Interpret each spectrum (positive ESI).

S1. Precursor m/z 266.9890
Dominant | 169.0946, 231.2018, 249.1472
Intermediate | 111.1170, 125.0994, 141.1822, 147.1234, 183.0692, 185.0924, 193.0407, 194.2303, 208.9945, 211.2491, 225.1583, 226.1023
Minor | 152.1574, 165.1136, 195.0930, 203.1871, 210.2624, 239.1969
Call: Reads as inorganic or metal-containing ion. A better scan would help confirm this. Confidence 0.78. Elutes at 81.2 min.

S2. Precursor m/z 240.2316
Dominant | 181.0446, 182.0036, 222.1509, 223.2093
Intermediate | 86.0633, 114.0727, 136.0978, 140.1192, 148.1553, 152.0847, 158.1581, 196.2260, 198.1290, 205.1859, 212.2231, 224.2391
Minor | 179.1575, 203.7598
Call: Ion formula probably C15H30NO+. Some main peaks are unassigned, so the spectrum may be mixed. Elutes at 81.9 min.

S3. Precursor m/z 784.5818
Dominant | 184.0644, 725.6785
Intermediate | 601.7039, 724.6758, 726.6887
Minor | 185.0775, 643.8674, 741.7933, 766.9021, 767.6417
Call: Ion formula probably C44H83NO8P+. Some main peaks are unassigned, so the spectrum may be mixed. Elutes at 82.1 min.

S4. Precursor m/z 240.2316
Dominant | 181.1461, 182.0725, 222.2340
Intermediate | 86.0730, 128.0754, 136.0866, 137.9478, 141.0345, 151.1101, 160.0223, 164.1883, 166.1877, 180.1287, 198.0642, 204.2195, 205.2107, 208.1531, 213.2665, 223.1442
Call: Ion formula probably C15H30NO+. Some main peaks are unassigned, so the spectrum may be mixed. Elutes at 84.0 min.

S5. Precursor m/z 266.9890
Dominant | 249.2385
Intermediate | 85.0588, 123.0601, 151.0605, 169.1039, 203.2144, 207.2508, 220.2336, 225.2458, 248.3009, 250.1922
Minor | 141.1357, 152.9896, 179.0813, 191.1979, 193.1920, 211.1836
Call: Reads as inorganic or metal-containing ion. A better scan would help confirm this. Confidence 0.78. Elutes at 84.3 min.

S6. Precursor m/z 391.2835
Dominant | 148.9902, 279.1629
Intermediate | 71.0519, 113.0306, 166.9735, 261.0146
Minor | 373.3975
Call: Ion formula probably C24H39O4+. Some main peaks are unassigned, so the spectrum may be mixed. Elutes at 84.4 min.

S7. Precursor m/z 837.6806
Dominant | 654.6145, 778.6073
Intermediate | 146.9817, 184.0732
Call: Probably SM 42:1;O2, C47H95N2O6P, as [M+Na]+. Confidence 0.83. Elutes at 84.8 min.
Peak assignments: 146.9817 = C2H5NaO4P+; 778.6073 = C44H86NNaO6P+ loss of C3H9N

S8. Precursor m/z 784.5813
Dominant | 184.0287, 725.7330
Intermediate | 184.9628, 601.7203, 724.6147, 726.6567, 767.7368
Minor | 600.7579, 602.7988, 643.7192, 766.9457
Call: Ion formula probably C44H83NO8P+. Elutes at 85.2 min.

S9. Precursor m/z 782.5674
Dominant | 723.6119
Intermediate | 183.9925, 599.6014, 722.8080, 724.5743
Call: Ion formula probably C44H81NO8P+. A better scan would help confirm this. Some main peaks are unassigned, so the spectrum may be mixed. Elutes at 85.5 min.

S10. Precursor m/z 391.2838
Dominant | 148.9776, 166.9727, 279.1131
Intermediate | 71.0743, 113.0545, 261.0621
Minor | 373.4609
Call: Ion formula probably C24H39O4+. Another ion of the same compound would help confirm this. Some main peaks are unassigned, so the spectrum may be mixed. Elutes at 86.5 min.

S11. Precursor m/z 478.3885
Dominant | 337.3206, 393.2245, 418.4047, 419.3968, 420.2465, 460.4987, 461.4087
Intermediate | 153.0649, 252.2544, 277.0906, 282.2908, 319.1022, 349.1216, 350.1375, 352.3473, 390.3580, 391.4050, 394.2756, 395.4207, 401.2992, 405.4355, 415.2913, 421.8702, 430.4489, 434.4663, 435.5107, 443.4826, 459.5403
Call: Ion formula probably C29H52NO4+. Some main peaks are unassigned, so the spectrum may be mixed. Elutes at 86.9 min.

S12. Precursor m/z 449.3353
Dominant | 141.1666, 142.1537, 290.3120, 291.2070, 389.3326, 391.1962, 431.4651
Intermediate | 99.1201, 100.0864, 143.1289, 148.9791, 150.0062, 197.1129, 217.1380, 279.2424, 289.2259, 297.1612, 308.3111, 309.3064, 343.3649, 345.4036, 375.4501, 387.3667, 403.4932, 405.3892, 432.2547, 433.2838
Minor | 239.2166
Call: Small ions: 143.1289 C6H15N4+, 100.0864 C4H10N3+. Elutes at 87.2 min.

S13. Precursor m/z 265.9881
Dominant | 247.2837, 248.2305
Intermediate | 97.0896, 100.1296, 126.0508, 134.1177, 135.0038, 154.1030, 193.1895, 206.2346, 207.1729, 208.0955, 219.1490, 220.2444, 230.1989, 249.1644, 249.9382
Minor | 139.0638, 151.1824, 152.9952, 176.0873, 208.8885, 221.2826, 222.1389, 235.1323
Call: Reads as inorganic or metal-containing ion. A better scan would help confirm this. Confidence 0.78. Elutes at 87.3 min.

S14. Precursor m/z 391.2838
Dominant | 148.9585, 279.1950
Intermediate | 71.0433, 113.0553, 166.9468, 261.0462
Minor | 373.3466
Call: Ion formula probably C24H39O4+. Some main peaks are unassigned, so the spectrum may be mixed. Elutes at 87.5 min.

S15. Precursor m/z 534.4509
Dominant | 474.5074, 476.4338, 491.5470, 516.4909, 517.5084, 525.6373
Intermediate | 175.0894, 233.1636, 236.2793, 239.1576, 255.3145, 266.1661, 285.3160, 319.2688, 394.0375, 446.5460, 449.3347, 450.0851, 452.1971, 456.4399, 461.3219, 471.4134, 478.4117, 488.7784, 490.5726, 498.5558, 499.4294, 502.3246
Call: Ion formula probably C33H60NO4+. Some main peaks are unassigned, so the spectrum may be mixed. Elutes at 87.8 min.

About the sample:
Species: Papio anubis
Acquired on: LTQ Orbitrap Velos (Thermo Scientific)
Sample metadata: material: fetal cardiac tissue
Study: MetaboLights MTBLS426 - GNPS Sexual dimorphism in the fetal cardiac response to maternal nutrient restriction.
